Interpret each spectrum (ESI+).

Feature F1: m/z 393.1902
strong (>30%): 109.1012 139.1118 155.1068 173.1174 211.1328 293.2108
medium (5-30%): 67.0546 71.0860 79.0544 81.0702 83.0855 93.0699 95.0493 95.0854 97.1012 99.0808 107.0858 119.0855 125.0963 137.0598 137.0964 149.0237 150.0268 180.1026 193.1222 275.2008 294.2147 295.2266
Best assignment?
Formula candidates: C21H29O7+ 0.60. The first would be C21H28O7 as [M+H]+. If C21H29O7+: peaks explained: 293.2108 C18H29O3+, 275.2008 C18H27O2+, 211.1328 C12H19O3+, 193.1222 C12H17O2+, 173.1174 C9H17O3+, 155.1068 C9H15O2+, 149.0237 C8H5O3+, 139.1118 C9H15O+, 137.0964 C9H13O+, 137.0598 C8H9O2+, 125.0963 C8H13O+, 119.0855 C9H11+, 109.1012 C8H13+, 107.0858 C8H11+, 99.0808 C6H11O+, 97.1012 C7H13+, 95.0854 C7H11+, 95.0493 C6H7O+, 93.0699 C7H9+, 83.0855 C6H11+, 81.0702 C6H9+, 79.0544 C6H7+, 71.0860 C5H11+, 67.0546 C5H7+. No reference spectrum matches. tR 3.4 min.

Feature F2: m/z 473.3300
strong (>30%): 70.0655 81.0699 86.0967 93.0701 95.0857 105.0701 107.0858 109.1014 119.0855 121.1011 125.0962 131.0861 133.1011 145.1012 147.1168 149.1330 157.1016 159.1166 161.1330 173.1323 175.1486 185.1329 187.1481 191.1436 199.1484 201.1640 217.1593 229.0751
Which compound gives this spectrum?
Fragments with one fitting formula: 173.1323 C13H17+, 161.1330 C12H17+, 159.1166 C12H15+, 157.1016 C12H13+, 149.1330 C11H17+, 147.1168 C11H15+, 145.1012 C11H13+, 133.1011 C10H13+, 131.0861 C10H11+, 121.1011 C9H13+, 119.0855 C9H11+, 109.1014 C8H13+, 107.0858 C8H11+, 105.0701 C8H9+, 95.0857 C7H11+, 93.0701 C7H9+, 86.0967 C5H12N+, 81.0699 C6H9+, 70.0655 C4H8N+. Often a marker: 86.0967 (leucine or isoleucine immonium), 70.0655 (proline immonium); isomers are possible. No formula scored well. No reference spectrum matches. tR 3.4 min.

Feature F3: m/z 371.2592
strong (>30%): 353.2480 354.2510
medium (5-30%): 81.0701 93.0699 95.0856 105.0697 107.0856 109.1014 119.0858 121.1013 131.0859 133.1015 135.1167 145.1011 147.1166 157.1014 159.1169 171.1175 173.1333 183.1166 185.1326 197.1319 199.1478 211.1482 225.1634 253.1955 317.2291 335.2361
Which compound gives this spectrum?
Neutral losses: H2O to 353.2480. Fragments with one fitting formula: 173.1333 C13H17+, 171.1175 C13H15+, 159.1169 C12H15+, 157.1014 C12H13+, 147.1166 C11H15+, 145.1011 C11H13+, 135.1167 C10H15+, 133.1015 C10H13+, 131.0859 C10H11+, 121.1013 C9H13+, 119.0858 C9H11+, 109.1014 C8H13+, 107.0856 C8H11+, 105.0697 C8H9+, 95.0856 C7H11+, 93.0699 C7H9+, 81.0701 C6H9+. No formula scored well. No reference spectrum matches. tR 3.4 min.

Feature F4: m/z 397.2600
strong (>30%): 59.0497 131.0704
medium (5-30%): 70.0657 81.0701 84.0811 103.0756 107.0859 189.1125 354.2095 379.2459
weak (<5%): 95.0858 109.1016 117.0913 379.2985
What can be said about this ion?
Fragments with one fitting formula: 107.0859 C8H11+, 84.0811 C5H10N+, 81.0701 C6H9+, 70.0657 C4H8N+, 59.0497 C3H7O+. No formula scored well. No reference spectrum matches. tR 3.4 min.

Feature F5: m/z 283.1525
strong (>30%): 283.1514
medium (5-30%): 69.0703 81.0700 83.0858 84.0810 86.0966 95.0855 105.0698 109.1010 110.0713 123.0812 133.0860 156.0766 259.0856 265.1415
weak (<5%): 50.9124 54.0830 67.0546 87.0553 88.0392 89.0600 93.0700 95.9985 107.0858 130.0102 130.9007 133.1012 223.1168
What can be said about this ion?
Neutral losses: H2O to 265.1415. Fragments with one fitting formula: 133.1012 C10H13+, 109.1010 C8H13+, 107.0858 C8H11+, 105.0698 C8H9+, 95.0855 C7H11+, 93.0700 C7H9+, 89.0600 C4H9O2+, 88.0392 C3H6NO2+, 87.0553 C3H7N2O+, 86.0966 C5H12N+, 84.0810 C5H10N+, 83.0858 C6H11+, 81.0700 C6H9+, 69.0703 C5H9+, 67.0546 C5H7+. Often a marker: 89.0600 (polyethylene glycol unit), 86.0966 (leucine or isoleucine immonium), 84.0810 (lysine or pipecolate immonium); isomers are possible. No formula scored well. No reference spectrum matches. tR 3.5 min.

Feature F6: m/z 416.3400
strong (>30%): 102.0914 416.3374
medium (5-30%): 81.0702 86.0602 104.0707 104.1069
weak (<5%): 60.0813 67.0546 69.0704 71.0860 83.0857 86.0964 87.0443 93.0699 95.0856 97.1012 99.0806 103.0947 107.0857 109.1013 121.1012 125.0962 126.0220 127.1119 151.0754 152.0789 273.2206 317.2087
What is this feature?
Tentative composition C23H46NO5+. This scan alone may not settle the call. (p = 0.74). tR 3.4 min.
Peak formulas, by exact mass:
- 416.3374 precursor
- 151.0754 C9H11O2+
- 127.1119 C8H15O+
- 125.0962 C8H13O+
- 121.1012 C9H13+
- 109.1013 C8H13+
- 107.0857 C8H11+
- 104.1069 C5H14NO+
- 104.0707 C4H10NO2+
- 102.0914 C5H12NO+
- 99.0806 C6H11O+
- 97.1012 C7H13+
- 95.0856 C7H11+
- 93.0699 C7H9+
- 87.0443 C4H7O2+
- 86.0964 C5H12N+
- 86.0602 C4H8NO+
- 83.0857 C6H11+
- 81.0702 C6H9+
- 71.0860 C5H11+
- 69.0704 C5H9+
- 67.0546 C5H7+
- 60.0813 C3H10N+

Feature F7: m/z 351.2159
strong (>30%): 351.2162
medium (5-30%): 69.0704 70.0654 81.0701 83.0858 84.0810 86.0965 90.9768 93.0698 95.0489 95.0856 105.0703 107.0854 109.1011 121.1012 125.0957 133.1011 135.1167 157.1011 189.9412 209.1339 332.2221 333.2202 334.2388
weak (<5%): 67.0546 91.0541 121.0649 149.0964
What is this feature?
Fragments with one fitting formula: 157.1011 C12H13+, 135.1167 C10H15+, 133.1011 C10H13+, 121.1012 C9H13+, 109.1011 C8H13+, 107.0854 C8H11+, 105.0703 C8H9+, 95.0856 C7H11+, 93.0698 C7H9+, 91.0541 C7H7+, 86.0965 C5H12N+, 84.0810 C5H10N+, 83.0858 C6H11+, 81.0701 C6H9+, 70.0654 C4H8N+, 69.0704 C5H9+, 67.0546 C5H7+. Often a marker: 91.0541 (benzyl or tropylium), 86.0965 (leucine or isoleucine immonium), 84.0810 (lysine or pipecolate immonium); isomers are possible. No formula scored well. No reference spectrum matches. tR 3.5 min.

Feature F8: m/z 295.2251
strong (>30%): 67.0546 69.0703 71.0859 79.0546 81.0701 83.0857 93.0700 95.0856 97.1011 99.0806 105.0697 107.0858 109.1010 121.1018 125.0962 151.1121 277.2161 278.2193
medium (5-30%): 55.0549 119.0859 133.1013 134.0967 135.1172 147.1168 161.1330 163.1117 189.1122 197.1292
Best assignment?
Neutral losses: H2O to 277.2161. Fragments with one fitting formula: 161.1330 C12H17+, 147.1168 C11H15+, 135.1172 C10H15+, 133.1013 C10H13+, 121.1018 C9H13+, 119.0859 C9H11+, 109.1010 C8H13+, 107.0858 C8H11+, 105.0697 C8H9+, 97.1011 C7H13+, 95.0856 C7H11+, 93.0700 C7H9+, 83.0857 C6H11+, 81.0701 C6H9+, 79.0546 C6H7+, 71.0859 C5H11+, 69.0703 C5H9+, 67.0546 C5H7+, 55.0549 C4H7+. No formula scored well. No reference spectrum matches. tR 3.5 min.

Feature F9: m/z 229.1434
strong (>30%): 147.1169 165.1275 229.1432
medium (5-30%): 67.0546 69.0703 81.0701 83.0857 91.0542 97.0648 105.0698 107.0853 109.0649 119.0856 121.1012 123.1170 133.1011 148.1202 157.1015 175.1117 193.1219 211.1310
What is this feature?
Probably FA 12:2;O2, C12H20O4, as [M+H]+. (p = 0.77). tR 3.5 min.
Peak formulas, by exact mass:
- 229.1432 precursor
- 193.1219 C12H17O2+ (2 H2O lost)
- 175.1117 C12H15O+ (3 H2O lost)
- 165.1275 C11H17O+ (CH2O2 + H2O lost)
- 157.1015 C12H13+ (H8O4 lost)
- 147.1169 C11H15+ (CH6O4 lost)
- 133.1011 C10H13+ (C2H8O4 lost)
- 123.1170 C9H15+
- 121.1012 C9H13+
- 119.0856 C9H11+
- 109.0649 C7H9O+
- 107.0853 C8H11+
- 105.0698 C8H9+
- 97.0648 C6H9O+
- 91.0542 C7H7+
- 83.0857 C6H11+
- 81.0701 C6H9+
- 69.0703 C5H9+
- 67.0546 C5H7+

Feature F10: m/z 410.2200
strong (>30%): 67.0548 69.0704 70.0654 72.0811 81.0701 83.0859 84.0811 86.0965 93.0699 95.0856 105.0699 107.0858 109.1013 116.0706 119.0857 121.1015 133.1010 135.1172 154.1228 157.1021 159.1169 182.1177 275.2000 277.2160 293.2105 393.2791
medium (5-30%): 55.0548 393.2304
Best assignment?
Fragments with one fitting formula: 159.1169 C12H15+, 157.1021 C12H13+, 135.1172 C10H15+, 133.1010 C10H13+, 121.1015 C9H13+, 119.0857 C9H11+, 116.0706 C5H10NO2+, 109.1013 C8H13+, 107.0858 C8H11+, 105.0699 C8H9+, 95.0856 C7H11+, 93.0699 C7H9+, 86.0965 C5H12N+, 84.0811 C5H10N+, 83.0859 C6H11+, 81.0701 C6H9+, 72.0811 C4H10N+, 70.0654 C4H8N+, 69.0704 C5H9+, 67.0548 C5H7+, 55.0548 C4H7+. Often a marker: 86.0965 (leucine or isoleucine immonium), 84.0811 (lysine or pipecolate immonium), 70.0654 (proline immonium); isomers are possible. Formula candidates: C21H32NO7+ 0.14. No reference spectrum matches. tR 3.4 min.

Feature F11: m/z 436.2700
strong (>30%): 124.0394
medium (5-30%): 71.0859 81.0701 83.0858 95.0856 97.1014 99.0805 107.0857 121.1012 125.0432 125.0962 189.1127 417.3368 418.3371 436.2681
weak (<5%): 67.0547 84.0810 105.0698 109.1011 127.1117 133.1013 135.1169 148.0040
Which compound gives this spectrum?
Fragments with one fitting formula: 121.1012 C9H13+, 107.0857 C8H11+, 97.1014 C7H13+, 95.0856 C7H11+, 83.0858 C6H11+, 81.0701 C6H9+, 71.0859 C5H11+. Formula candidates: C24H38NO6+ 0.37; C21H42NO6S+ 0.15. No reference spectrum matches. tR 3.4 min.

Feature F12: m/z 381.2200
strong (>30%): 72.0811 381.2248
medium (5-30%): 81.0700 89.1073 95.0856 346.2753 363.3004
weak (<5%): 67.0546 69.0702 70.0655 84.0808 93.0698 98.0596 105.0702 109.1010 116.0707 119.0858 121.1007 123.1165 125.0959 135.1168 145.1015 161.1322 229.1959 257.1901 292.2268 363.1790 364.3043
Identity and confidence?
Fragments with one fitting formula: 161.1322 C12H17+, 145.1015 C11H13+, 135.1168 C10H15+, 123.1165 C9H15+, 119.0858 C9H11+, 116.0707 C5H10NO2+, 109.1010 C8H13+, 105.0702 C8H9+, 95.0856 C7H11+, 93.0698 C7H9+, 89.1073 C4H13N2+, 84.0808 C5H10N+, 81.0700 C6H9+, 72.0811 C4H10N+, 70.0655 C4H8N+, 69.0702 C5H9+, 67.0546 C5H7+. Formula candidates: C20H33N2O3S+ 0.16. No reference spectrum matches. tR 3.5 min.

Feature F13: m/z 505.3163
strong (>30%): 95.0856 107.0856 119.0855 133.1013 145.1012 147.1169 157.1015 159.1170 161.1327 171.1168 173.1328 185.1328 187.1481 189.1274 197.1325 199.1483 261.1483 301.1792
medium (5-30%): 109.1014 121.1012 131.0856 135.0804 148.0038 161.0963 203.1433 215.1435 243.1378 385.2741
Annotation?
Ion C29H45O7+, likely [M+H]+ of C29H44O7; structure open. (p = 0.71). tR 3.5 min.
Candidates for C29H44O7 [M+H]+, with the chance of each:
- COC(=O)CCC(C)C1CCC2C3C(OC(C)=O)CC4CC(OC(C)=O)CCC4(C)C3CC(=O)C12C, p=0.05
- COC(=O)CCC(C)C1CCC2C3C(OC(C)=O)CC4C(OC(C)=O)C(=O)CCC4(C)C3CCC12C, p=0.04
- COC(=O)CCC(C)C1CCC2C3CCC4CC(OC(C)=O)CCC4(C)C3C(=O)C(OC(C)=O)C12C, p=0.04
- none of these, p=0.87
Peak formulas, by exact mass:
- 385.2741 C25H37O3+
- 301.1792 C19H25O3+
- 261.1483 C16H21O3+
- 243.1378 C16H19O2+
- 215.1435 C15H19O+
- 203.1433 C14H19O+
- 199.1483 C15H19+
- 197.1325 C15H17+
- 189.1274 C13H17O+
- 187.1481 C14H19+
- 185.1328 C14H17+
- 173.1328 C13H17+
- 171.1168 C13H15+
- 161.1327 C12H17+
- 161.0963 C11H13O+
- 159.1170 C12H15+
- 157.1015 C12H13+
- 147.1169 C11H15+
- 145.1012 C11H13+
- 135.0804 C9H11O+
- 133.1013 C10H13+
- 131.0856 C10H11+
- 121.1012 C9H13+
- 119.0855 C9H11+
- 109.1014 C8H13+
- 107.0856 C8H11+
- 95.0856 C7H11+

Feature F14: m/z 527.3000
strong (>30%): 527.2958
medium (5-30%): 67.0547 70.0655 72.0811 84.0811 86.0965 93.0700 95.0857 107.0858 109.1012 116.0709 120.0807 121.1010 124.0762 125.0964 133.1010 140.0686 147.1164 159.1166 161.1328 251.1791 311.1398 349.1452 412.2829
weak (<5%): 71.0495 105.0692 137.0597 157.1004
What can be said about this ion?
Fragments with one fitting formula: 161.1328 C12H17+, 159.1166 C12H15+, 147.1164 C11H15+, 133.1010 C10H13+, 121.1010 C9H13+, 120.0807 C8H10N+, 116.0709 C5H10NO2+, 109.1012 C8H13+, 107.0858 C8H11+, 95.0857 C7H11+, 93.0700 C7H9+, 86.0965 C5H12N+, 84.0811 C5H10N+, 72.0811 C4H10N+, 70.0655 C4H8N+, 67.0547 C5H7+. Often a marker: 120.0807 (phenylalanine immonium), 86.0965 (leucine or isoleucine immonium), 84.0811 (lysine or pipecolate immonium); isomers are possible. No formula scored well. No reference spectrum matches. tR 3.4 min.

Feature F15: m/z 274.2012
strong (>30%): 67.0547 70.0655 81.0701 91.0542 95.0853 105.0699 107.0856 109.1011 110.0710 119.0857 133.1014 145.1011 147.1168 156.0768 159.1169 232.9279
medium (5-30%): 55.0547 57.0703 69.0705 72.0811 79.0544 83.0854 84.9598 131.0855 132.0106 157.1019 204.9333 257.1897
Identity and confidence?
Tentative composition C14H28NO4+. (p = 0.78). tR 3.5 min.
Peak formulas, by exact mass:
- 159.1169 C12H15+
- 157.1019 C12H13+
- 147.1168 C11H15+
- 145.1011 C11H13+
- 133.1014 C10H13+
- 131.0855 C10H11+
- 119.0857 C9H11+
- 109.1011 C8H13+
- 107.0856 C8H11+
- 105.0699 C8H9+
- 95.0853 C7H11+
- 91.0542 C7H7+
- 83.0854 C6H11+
- 81.0701 C6H9+
- 79.0544 C6H7+
- 72.0811 C4H10N+
- 70.0655 C4H8N+
- 69.0705 C5H9+
- 67.0547 C5H7+
- 57.0703 C4H9+
- 55.0547 C4H7+

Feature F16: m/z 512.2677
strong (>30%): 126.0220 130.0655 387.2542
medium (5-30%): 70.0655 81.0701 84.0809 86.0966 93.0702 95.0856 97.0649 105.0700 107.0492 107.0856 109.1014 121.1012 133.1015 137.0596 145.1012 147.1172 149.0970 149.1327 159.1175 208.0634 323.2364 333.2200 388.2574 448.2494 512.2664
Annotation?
Ion C26H42NO7S+, likely [M+H]+ of C26H41NO7S; structure open. (p = 0.88). tR 3.4 min.
Peak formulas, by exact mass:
- 512.2664 precursor
- 333.2200 C24H29O+
- 323.2364 C23H31O+
- 208.0634 C7H14NO4S+
- 159.1175 C12H15+
- 149.1327 C11H17+
- 149.0970 C10H13O+
- 147.1172 C11H15+
- 145.1012 C11H13+
- 137.0596 C8H9O2+
- 133.1015 C10H13+
- 130.0655 C9H8N+
- 126.0220 C2H8NO3S+
- 121.1012 C9H13+
- 109.1014 C8H13+
- 107.0856 C8H11+
- 107.0492 C7H7O+
- 105.0700 C8H9+
- 97.0649 C6H9O+
- 95.0856 C7H11+
- 93.0702 C7H9+
- 86.0966 C5H12N+
- 84.0809 C5H10N+
- 81.0701 C6H9+
- 70.0655 C4H8N+

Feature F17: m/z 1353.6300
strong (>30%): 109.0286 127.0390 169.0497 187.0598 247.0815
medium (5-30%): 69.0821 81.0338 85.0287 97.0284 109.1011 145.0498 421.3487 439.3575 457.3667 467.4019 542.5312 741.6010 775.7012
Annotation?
Ion C63H101O31+, likely [M+H]+ of C63H100O31; structure open. This scan alone may not settle the call. (p = 0.73). tR 3.4 min.
Peak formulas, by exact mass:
- 457.3667 C30H49O3+
- 439.3575 C30H47O2+
- 421.3487 C30H45O+
- 247.0815 C10H15O7+
- 187.0598 C8H11O5+
- 169.0497 C8H9O4+
- 145.0498 C6H9O4+
- 127.0390 C6H7O3+
- 109.1011 C8H13+
- 109.0286 C6H5O2+
- 97.0284 C5H5O2+
- 85.0287 C4H5O2+
- 81.0338 C5H5O+

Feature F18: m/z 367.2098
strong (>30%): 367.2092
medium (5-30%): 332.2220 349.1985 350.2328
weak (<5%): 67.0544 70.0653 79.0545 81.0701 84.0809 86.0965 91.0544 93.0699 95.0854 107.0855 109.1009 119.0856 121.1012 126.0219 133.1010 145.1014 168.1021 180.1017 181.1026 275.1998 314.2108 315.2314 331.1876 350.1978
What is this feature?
Neutral losses: H2O to 349.1985. Fragments with one fitting formula: 145.1014 C11H13+, 133.1010 C10H13+, 121.1012 C9H13+, 119.0856 C9H11+, 109.1009 C8H13+, 107.0855 C8H11+, 95.0854 C7H11+, 93.0699 C7H9+, 91.0544 C7H7+, 86.0965 C5H12N+, 84.0809 C5H10N+, 81.0701 C6H9+, 79.0545 C6H7+, 70.0653 C4H8N+, 67.0544 C5H7+. No formula scored well. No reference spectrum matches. tR 3.5 min.

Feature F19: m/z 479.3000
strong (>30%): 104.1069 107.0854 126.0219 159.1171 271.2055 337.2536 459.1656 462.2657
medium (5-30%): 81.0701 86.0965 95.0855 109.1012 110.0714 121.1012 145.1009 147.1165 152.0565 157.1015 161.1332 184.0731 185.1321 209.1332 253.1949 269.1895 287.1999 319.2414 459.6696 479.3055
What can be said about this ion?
Fragments with one fitting formula: 161.1332 C12H17+, 159.1171 C12H15+, 157.1015 C12H13+, 147.1165 C11H15+, 145.1009 C11H13+, 121.1012 C9H13+, 109.1012 C8H13+, 107.0854 C8H11+, 104.1069 C5H14NO+, 95.0855 C7H11+, 86.0965 C5H12N+, 81.0701 C6H9+. Often a marker: 104.1069 (choline); isomers are possible. No formula scored well. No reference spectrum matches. tR 3.5 min.

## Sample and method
Organism: Mus musculus
Mass spectrometer: Q Exactive
Preparation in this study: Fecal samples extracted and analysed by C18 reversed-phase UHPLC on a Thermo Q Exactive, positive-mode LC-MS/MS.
This injection: medium: regular chow diet; method: C18 RP UHPLC, Q Exactive, positive mode; strain: C57BL/6N; material: feces; treatment: control (no sleep disruption); latitude and longitude as deposited: 42.06 N, 87.67 W; time: day 2 of sleep disruption
Data set: ONR MouseStudy
